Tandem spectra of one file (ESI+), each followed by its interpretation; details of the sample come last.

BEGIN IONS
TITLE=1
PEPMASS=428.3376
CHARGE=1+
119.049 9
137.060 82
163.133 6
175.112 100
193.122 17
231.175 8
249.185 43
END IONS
Likely formula C24H42O5 ([M+NH4]+, ion C24H46NO5+). A better scan would help confirm this. Estimated probability 0.90. Elutes at 633 s.
Possible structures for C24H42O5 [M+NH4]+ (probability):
- CCCCCCCCCCc1ccc(OCCOCCOCCOCCO)cc1 (in silico) 11%
- other 89%

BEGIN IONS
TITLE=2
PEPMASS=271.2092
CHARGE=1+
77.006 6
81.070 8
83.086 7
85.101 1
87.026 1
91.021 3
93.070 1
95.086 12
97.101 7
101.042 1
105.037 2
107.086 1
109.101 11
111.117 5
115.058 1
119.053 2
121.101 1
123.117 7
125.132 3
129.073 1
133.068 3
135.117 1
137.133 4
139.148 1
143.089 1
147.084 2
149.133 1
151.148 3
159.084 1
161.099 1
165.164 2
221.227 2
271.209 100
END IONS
Likely formula C16H30OS ([M+H]+, ion C16H31OS+). Estimated probability 0.88. Elutes at 629 s.

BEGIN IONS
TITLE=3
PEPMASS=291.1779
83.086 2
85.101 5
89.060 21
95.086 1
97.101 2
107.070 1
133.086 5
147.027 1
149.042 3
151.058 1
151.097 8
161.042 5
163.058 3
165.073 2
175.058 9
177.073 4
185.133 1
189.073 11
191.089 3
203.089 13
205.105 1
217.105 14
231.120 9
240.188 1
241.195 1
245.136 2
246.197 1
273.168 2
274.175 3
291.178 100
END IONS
Tentative composition C18H27OS+. Estimated probability 0.90. Elutes at 628 s.

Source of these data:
Source given for the study: environmental samples
Instrument: Q Exactive
Study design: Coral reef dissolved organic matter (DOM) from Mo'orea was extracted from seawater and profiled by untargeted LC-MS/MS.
Setting: coral reef, Mo'orea
Material: seawater DOM (PPL extract)
Method: Q Exactive LC-MS/MS, PPL extract
Project: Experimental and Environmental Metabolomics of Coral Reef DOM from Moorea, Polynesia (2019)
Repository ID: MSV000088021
